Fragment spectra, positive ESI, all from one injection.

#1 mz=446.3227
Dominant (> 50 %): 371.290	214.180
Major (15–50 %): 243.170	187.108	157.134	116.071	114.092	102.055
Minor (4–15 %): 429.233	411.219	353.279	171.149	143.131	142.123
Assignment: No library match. Formula candidates: C22H44N3O6+, score 0.11. Fragments with one fitting formula: 157.134 C8H17N2O+, 142.123 C8H16NO+, 116.071 C5H10NO2+, 114.092 C6H12NO+, 102.055 C4H8NO2+. RT 553 s.

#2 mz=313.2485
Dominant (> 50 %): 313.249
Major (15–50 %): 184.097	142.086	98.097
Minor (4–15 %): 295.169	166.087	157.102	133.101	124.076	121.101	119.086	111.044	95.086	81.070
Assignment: Ion formula probably C17H33N2O3+. This ion alone may not settle the call. Confidence 0.59. RT 461 s.
Peak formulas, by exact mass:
  313.249: C17H33N2O3+ (precursor)
  184.097: C9H14NO3+ (loss of C8H19N)
  166.087: C9H12NO2+ (loss of C8H21NO)
  157.102: C12H13+ (loss of C5H20N2O3)
  142.086: C7H12NO2+ (loss of C10H21NO)
  133.101: C10H13+ (loss of C7H20N2O3)
  124.076: C7H10NO+ (loss of C10H23NO2)
  121.101: C9H13+ (loss of C8H20N2O3)
  119.086: C9H11+ (loss of C8H22N2O3)
  111.044: C6H7O2+
  98.097: C6H12N+
  95.086: C7H11+
  81.070: C6H9+

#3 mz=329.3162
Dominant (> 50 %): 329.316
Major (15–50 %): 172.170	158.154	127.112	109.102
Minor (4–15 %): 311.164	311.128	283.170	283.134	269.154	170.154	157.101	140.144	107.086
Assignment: Ion formula C19H41N2O2+; adduct and structure open. This scan alone may not settle the call. Confidence 0.93. RT 453 s.
Peak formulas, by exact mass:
  329.316: C19H41N2O2+ (precursor)
  172.170: C10H22NO+ (loss of C9H19NO)
  170.154: C10H20NO+ (loss of C9H21NO)
  158.154: C9H20NO+ (loss of C10H21NO)
  140.144: C9H18N+ (loss of C10H23NO2)
  127.112: C8H15O+
  109.102: C8H13+
  107.086: C8H11+

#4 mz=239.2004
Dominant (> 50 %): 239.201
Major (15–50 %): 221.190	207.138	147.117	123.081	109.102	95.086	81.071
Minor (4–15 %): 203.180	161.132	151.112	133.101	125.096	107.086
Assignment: Likely formula C15H26O2 ([M+H]+, ion C15H27O2+). Confidence 0.84. RT 522 s.
Peak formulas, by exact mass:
  239.201: C15H27O2+ (precursor)
  221.190: C15H25O+ (loss of H2O)
  203.180: C15H23+ (loss of 2 H2O)
  161.132: C12H17+ (loss of C3H10O2)
  151.112: C10H15O+ (loss of C5H12O)
  125.096: C8H13O+ (loss of C7H14O)
  123.081: C8H11O+ (loss of C7H16O)
  109.102: C8H13+ (loss of C7H14O2)
  107.086: C8H11+ (loss of C7H16O2)
  95.086: C7H11+ (loss of C8H16O2)
  81.071: C6H9+ (loss of C9H18O2)

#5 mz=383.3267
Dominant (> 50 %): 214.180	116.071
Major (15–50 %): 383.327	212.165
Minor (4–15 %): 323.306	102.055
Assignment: Ion formula probably C22H43N2O3+. Class: Carboxylic acids and derivatives. Confidence 0.81. RT 551 s.
Peak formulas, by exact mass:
  383.327: C22H43N2O3+ (precursor)
  214.180: C12H24NO2+ (loss of C10H19NO)
  212.165: C12H22NO2+ (loss of C10H21NO)
  116.071: C5H10NO2+
  102.055: C4H8NO2+

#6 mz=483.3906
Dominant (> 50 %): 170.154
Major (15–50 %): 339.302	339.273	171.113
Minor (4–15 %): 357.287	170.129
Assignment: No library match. Formula candidates: C26H51N4O4+, score 0.87. If right, neutral C26H50N4O4, [M+H]+. Assuming C26H51N4O4+: peaks explained: 357.287 C18H37N4O3+, 339.302 C20H39N2O2+, 171.113 C8H15N2O2+, 170.154 C10H20NO+, 170.129 C8H16N3O+. RT 506 s.

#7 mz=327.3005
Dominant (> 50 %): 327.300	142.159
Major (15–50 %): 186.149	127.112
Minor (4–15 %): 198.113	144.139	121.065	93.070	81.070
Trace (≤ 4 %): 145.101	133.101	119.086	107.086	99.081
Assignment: Ion formula probably C19H39N2O2+. Confidence 0.80. RT 478 s.
Peak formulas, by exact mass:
  327.300: C19H39N2O2+ (precursor)
  186.149: C10H20NO2+ (loss of C9H19N)
  144.139: C8H18NO+ (loss of C11H21NO)
  142.159: C9H20N+ (loss of C10H19NO2)
  133.101: C10H13+ (loss of C9H26N2O2)
  127.112: C8H15O+
  121.065: C8H9O+
  119.086: C9H11+
  107.086: C8H11+
  99.081: C6H11O+
  93.070: C7H9+
  81.070: C6H9+

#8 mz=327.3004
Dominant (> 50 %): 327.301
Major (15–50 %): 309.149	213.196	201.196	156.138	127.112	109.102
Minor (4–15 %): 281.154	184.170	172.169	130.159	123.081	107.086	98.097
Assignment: Likely formula C19H38N2O2 ([M+H]+, ion C19H39N2O2+). This scan alone may not settle the call. Confidence 0.79. RT 515 s.
Peak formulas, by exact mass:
  327.301: C19H39N2O2+ (precursor)
  213.196: C12H25N2O+ (loss of C7H14O)
  201.196: C11H25N2O+ (loss of C8H14O)
  184.170: C11H22NO+ (loss of C8H17NO)
  172.169: C10H22NO+ (loss of C9H17NO)
  156.138: C9H18NO+ (loss of C10H21NO)
  130.159: C8H20N+ (loss of C11H19NO2)
  127.112: C8H15O+
  123.081: C8H11O+
  109.102: C8H13+
  107.086: C8H11+
  98.097: C6H12N+

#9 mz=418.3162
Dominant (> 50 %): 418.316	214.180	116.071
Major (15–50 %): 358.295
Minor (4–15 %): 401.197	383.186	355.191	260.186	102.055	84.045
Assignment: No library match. Formula candidates: C22H44NO6+, score 0.57. Assuming C22H44NO6+: main product ions: 260.186 C13H26NO4+, 214.180 C12H24NO2+. RT 499 s.

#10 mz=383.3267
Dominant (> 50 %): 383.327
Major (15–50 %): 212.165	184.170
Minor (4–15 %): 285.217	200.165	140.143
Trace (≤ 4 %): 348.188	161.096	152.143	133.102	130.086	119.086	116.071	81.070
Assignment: Ion formula probably C22H43N2O3+. This spectrum alone may not be enough to confirm it. Confidence 0.59. RT 514 s.
Peak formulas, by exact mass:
  383.327: C22H43N2O3+ (precursor)
  212.165: C12H22NO2+ (loss of C10H21NO)
  200.165: C11H22NO2+ (loss of C11H21NO)
  184.170: C11H22NO+ (loss of C11H21NO2)
  161.096: C11H13O+
  152.143: C10H18N+
  140.143: C9H18N+
  133.102: C10H13+
  130.086: C6H12NO2+
  119.086: C9H11+
  116.071: C5H10NO2+
  81.070: C6H9+

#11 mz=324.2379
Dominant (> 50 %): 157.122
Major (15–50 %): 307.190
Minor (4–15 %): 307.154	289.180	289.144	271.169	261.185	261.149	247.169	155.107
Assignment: [M+NH4]+ of C15H30O6; a weak lead is 2-[2-[2-(2-hydroxyethoxy)ethoxy]ethoxy]ethyl heptanoate, CCCCCCC(=O)OCCOCCOCCOCCO or something close to it. Confidence 0.51. RT 492 s.
Peak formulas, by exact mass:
  157.122: C9H17O2+ (loss of C6H17NO4)
  155.107: C9H15O2+ (loss of C6H19NO4)
Ranked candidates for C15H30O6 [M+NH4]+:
  2-[2-[2-(2-hydroxyethoxy)ethoxy]ethoxy]ethyl heptanoate, CCCCCCC(=O)OCCOCCOCCOCCO 0.41
  none of these 0.59

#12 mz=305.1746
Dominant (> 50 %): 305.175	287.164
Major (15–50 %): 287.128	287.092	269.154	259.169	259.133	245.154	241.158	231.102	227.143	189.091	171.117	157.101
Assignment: Ion formula C18H25O4+; adduct and structure open. Confidence 1.00. RT 414 s.
Peak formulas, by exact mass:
  305.175: C18H25O4+ (precursor)
  269.154: C18H21O2+ (loss of 2 H2O)
  259.133: C16H19O3+ (loss of C2H6O)
  245.154: C16H21O2+ (loss of C2H4O2)
  231.102: C14H15O3+ (loss of C4H10O)
  227.143: C16H19O+ (loss of C2H6O3)
  189.091: C12H13O2+ (loss of C6H12O2)
  171.117: C13H15+ (loss of C5H10O4)
  157.101: C12H13+ (loss of C6H12O4)

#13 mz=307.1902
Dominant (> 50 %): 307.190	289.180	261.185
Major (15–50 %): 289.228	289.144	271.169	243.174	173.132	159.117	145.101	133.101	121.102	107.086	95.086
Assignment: Ion formula C18H27O4+; adduct and structure open. Confidence 1.00. RT 521 s.
Peak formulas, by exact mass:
  307.190: C18H27O4+ (precursor)
  261.185: C17H25O2+ (loss of CH2O2)
  243.174: C17H23O+ (loss of CH2O2 + H2O)
  173.132: C13H17+ (loss of C5H10O4)
  159.117: C12H15+ (loss of C6H12O4)
  133.101: C10H13+ (loss of C8H14O4)
  121.102: C9H13+ (loss of C9H14O4)
  107.086: C8H11+
  95.086: C7H11+

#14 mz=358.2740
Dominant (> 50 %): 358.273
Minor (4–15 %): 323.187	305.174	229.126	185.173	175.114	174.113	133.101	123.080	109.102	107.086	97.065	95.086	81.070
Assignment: Ion formula probably C23H36NO2+. Confidence 0.69. RT 491 s.
Peak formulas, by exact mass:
  358.273: C23H36NO2+ (precursor)
  133.101: C10H13+
  123.080: C8H11O+
  109.102: C8H13+
  107.086: C8H11+
  97.065: C6H9O+
  95.086: C7H11+
  81.070: C6H9+
Ranked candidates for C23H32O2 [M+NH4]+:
  Medrogestone, CC(=O)C1(C)CCC2C3C=C(C)C4=CC(=O)CCC4(C)C3CCC21C 0.07
  COc1cc(C)c2c(c1)CC1C2(C)CCC2C(C)(C)C(=O)CCC21C 0.03
  none of these 0.90

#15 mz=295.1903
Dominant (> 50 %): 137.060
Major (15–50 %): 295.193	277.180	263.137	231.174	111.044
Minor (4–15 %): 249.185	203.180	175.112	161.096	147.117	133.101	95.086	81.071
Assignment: Likely formula C17H26O4 ([M+H]+, ion C17H27O4+). Confidence 0.83. RT 534 s.
Peak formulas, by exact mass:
  295.193: C17H27O4+ (precursor)
  249.185: C16H25O2+ (loss of CH2O2)
  231.174: C16H23O+ (loss of CH2O2 + H2O)
  203.180: C15H23+ (loss of C2H4O4)
  175.112: C12H15O+ (loss of C5H12O3)
  161.096: C11H13O+ (loss of C6H14O3)
  147.117: C11H15+ (loss of C6H12O4)
  137.060: C8H9O2+ (loss of C9H18O2)
  133.101: C10H13+ (loss of C7H14O4)
  111.044: C6H7O2+ (loss of C11H20O2)
  95.086: C7H11+
  81.071: C6H9+

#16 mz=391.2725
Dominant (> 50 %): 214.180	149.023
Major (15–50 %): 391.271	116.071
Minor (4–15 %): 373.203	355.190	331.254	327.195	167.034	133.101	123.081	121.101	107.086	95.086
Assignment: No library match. No confident formula. Fragments with one fitting formula: 149.023 C8H5O3+, 133.101 C10H13+, 123.081 C8H11O+, 116.071 C5H10NO2+, 95.086 C7H11+. RT 502 s.

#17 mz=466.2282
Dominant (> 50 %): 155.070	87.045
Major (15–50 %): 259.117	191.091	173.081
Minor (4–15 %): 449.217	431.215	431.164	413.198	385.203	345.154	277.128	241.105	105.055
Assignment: [M+NH4]+ of C20H32O11, probably CC(O)CC(=O)OC(C)CC(=O)OC(C)CC(=O)OC(C)CC(=O)OC(C)CC(=O)O. Class: Carboxylic acids and derivatives. Confidence 0.71. RT 433 s.
Peak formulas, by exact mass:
  431.215: C20H33NO9+•
  191.091: C8H15O5+
  173.081: C8H13O4+
  155.070: C8H11O3+
  105.055: C4H9O3+
  87.045: C4H7O2+
Ranked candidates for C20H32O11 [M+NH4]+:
  CC(O)CC(=O)OC(C)CC(=O)OC(C)CC(=O)OC(C)CC(=O)OC(C)CC(=O)O 0.71
  none of these 0.29

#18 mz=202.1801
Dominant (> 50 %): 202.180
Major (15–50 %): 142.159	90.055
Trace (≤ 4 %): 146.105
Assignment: Likely formula C11H23NO2 ([M+H]+, ion C11H24NO2+). Class: Carboxylic acids and derivatives. Confidence 0.87. RT 493 s.
Peak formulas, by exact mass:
  202.180: C11H24NO2+ (precursor)
  142.159: C9H20N+ (loss of C2H4O2)
  90.055: C3H8NO2+ (loss of C8H16)
Ranked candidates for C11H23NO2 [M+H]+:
  3-(octylamino)propanoic acid, CCCCCCCCNCCC(=O)O 0.12
  2-methoxy-N-octylacetamide, CCCCCCCCNC(=O)COC 0.05
  3-(6-methylheptylamino)propanoic acid, CC(C)CCCCCNCCC(=O)O 0.04
  none of these 0.79

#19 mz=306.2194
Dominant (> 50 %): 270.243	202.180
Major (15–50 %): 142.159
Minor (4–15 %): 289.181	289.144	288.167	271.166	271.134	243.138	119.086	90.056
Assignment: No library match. No confident formula. Mass differences fit HCl to 270.243. Fragments with one fitting formula: 142.159 C9H20N+, 90.056 C3H8NO2+. RT 509 s.

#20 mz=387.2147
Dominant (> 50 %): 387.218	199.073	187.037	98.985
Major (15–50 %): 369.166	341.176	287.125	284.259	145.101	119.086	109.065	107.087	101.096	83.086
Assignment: Likely formula C16H35O8P ([M+H]+, ion C16H36O8P+). Class: Organic phosphoric acids and derivatives. Confidence 0.82. RT 500 s.
Peak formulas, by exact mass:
  387.218: C16H36O8P+ (precursor)
  199.073: C6H16O5P+ (loss of C10H20O3)
  187.037: C4H12O6P+
  119.086: C9H11+
  109.065: C7H9O+
  107.087: C8H11+
  101.096: C6H13O+
  98.985: H4O4P+
  83.086: C6H11+
Ranked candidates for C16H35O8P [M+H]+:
  CCCCOCCOP(=O)(OCCOCCO)OCCOCCCC (in silico) 0.15
  none of these 0.85

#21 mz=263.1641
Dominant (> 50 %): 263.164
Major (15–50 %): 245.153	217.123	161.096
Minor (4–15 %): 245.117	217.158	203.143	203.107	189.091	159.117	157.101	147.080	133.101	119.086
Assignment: Ion formula C16H23O3+; adduct and structure open. Confidence 1.00. RT 497 s.
Peak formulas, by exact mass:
  263.164: C16H23O3+ (precursor)
  217.123: C14H17O2+ (loss of C2H6O)
  203.143: C14H19O+ (loss of C2H4O2)
  203.107: C13H15O2+ (loss of C3H8O)
  189.091: C12H13O2+ (loss of C4H10O)
  161.096: C11H13O+ (loss of C5H10O2)
  159.117: C12H15+ (loss of C4H8O3)
  157.101: C12H13+ (loss of C4H10O3)
  147.080: C10H11O+ (loss of C6H12O2)
  133.101: C10H13+ (loss of C6H10O3)
  119.086: C9H11+ (loss of C7H12O3)

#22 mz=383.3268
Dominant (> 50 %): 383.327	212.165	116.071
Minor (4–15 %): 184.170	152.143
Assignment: Likely formula C22H42N2O3 ([M+H]+, ion C22H43N2O3+). Confidence 0.85. RT 486 s.
Peak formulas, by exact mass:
  383.327: C22H43N2O3+ (precursor)
  212.165: C12H22NO2+ (loss of C10H21NO)
  184.170: C11H22NO+ (loss of C11H21NO2)
  152.143: C10H18N+
  116.071: C5H10NO2+

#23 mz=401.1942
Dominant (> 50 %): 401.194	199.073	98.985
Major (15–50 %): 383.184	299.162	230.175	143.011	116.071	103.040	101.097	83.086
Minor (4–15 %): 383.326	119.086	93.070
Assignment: Ion formula probably C16H34O9P+. Confidence 0.68. RT 503 s.
Peak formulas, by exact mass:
  401.194: C16H34O9P+ (precursor)
  383.184: C16H32O8P+ (loss of H2O)
  299.162: C12H28O6P+ (loss of C4H6O3)
  199.073: C6H16O5P+
  143.011: C2H8O5P+
  119.086: C9H11+
  103.040: C4H7O3+
  101.097: C6H13O+
  98.985: H4O4P+
  93.070: C7H9+
  83.086: C6H11+
Ranked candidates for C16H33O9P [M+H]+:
  CCCCOCCOP(=O)(OCCOCCCC)OCCOCC(=O)O (in silico) 0.12
  none of these 0.88

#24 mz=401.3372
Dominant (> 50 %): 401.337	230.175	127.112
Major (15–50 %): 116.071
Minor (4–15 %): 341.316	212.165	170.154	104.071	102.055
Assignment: Ion formula probably C22H45N2O4+. Confidence 0.63. RT 497 s.
Peak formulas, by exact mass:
  401.337: C22H45N2O4+ (precursor)
  230.175: C12H24NO3+ (loss of C10H21NO)
  212.165: C12H22NO2+ (loss of C10H23NO2)
  170.154: C10H20NO+
  127.112: C8H15O+
  116.071: C5H10NO2+
  104.071: C4H10NO2+
  102.055: C4H8NO2+

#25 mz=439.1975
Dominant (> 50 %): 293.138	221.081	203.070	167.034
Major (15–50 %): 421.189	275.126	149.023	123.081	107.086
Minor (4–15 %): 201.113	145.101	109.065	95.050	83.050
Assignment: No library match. Formula candidates: C23H27N4O5+, score 0.90. If right, neutral C23H26N4O5, [M+H]+. Assuming C23H27N4O5+: fragments: 421.189 C23H25N4O4+, 221.081 C12H13O4+, 203.070 C12H11O3+, 201.113 C10H17O4+, 167.034 C8H7O4+, 149.023 C8H5O3+, 123.081 C8H11O+, 109.065 C7H9O+, 107.086 C8H11+, 95.050 C6H7O+, 83.050 C5H7O+. Mass differences fit H2O to 421.189. RT 508 s.

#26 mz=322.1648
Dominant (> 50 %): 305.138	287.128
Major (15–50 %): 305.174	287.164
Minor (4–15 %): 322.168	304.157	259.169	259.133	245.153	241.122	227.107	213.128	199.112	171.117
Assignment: Likely formula C17H20O5 ([M+NH4]+, ion C17H24NO5+). RT 501 s.

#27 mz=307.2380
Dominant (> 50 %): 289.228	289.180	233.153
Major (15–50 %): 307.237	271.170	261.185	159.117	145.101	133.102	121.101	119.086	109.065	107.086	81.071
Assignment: Ion formula probably C18H31N2O2+. Confidence 0.84. RT 520 s.
Peak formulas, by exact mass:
  307.237: C18H31N2O2+ (precursor)
  289.228: C18H29N2O+ (loss of H2O)
  261.185: C17H25O2+ (loss of CH6N2)
  159.117: C12H15+ (loss of C6H16N2O2)
  133.102: C10H13+ (loss of C8H18N2O2)
  121.101: C9H13+ (loss of C9H18N2O2)
  119.086: C9H11+ (loss of C9H20N2O2)
  109.065: C7H9O+ (loss of C11H22N2O)
  107.086: C8H11+
  81.071: C6H9+

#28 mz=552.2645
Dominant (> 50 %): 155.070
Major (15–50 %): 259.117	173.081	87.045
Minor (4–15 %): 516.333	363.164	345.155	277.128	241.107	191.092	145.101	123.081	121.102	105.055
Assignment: [M+NH4]+ of C24H38O13, probably CC(O)CC(=O)OC(C)CC(=O)OC(C)CC(=O)OC(C)CC(=O)OC(C)CC(=O)OC(C)CC(=O)O. Class: Carboxylic acids and derivatives. Confidence 0.73. RT 485 s.
Peak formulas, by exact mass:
  345.155: C16H25O8+
  241.107: C12H17O5+
  191.092: C8H15O5+
  173.081: C8H13O4+
  155.070: C8H11O3+
  123.081: C8H11O+
  121.102: C9H13+
  105.055: C4H9O3+
  87.045: C4H7O2+
Ranked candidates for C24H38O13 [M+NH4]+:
  CC(O)CC(=O)OC(C)CC(=O)OC(C)CC(=O)OC(C)CC(=O)OC(C)CC(=O)OC(C)CC(=O)O 0.73
  none of these 0.27

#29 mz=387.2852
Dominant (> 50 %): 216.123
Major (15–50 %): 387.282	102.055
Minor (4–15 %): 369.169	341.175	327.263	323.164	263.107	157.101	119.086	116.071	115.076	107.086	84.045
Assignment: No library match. Formula candidates: C20H39N2O5+, score 0.38. Fragments with one fitting formula: 119.086 C9H11+, 116.071 C5H10NO2+, 115.076 C6H11O2+, 107.086 C8H11+, 102.055 C4H8NO2+, 84.045 C4H6NO+. RT 422 s.

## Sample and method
Source given for the study: environmental samples
Instrument: Q Exactive
Preparation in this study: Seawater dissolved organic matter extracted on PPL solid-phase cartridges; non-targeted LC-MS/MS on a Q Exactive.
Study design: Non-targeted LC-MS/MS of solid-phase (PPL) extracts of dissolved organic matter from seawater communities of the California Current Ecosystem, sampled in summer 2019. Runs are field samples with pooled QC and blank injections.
Extract: PPL solid-phase extraction
Setting: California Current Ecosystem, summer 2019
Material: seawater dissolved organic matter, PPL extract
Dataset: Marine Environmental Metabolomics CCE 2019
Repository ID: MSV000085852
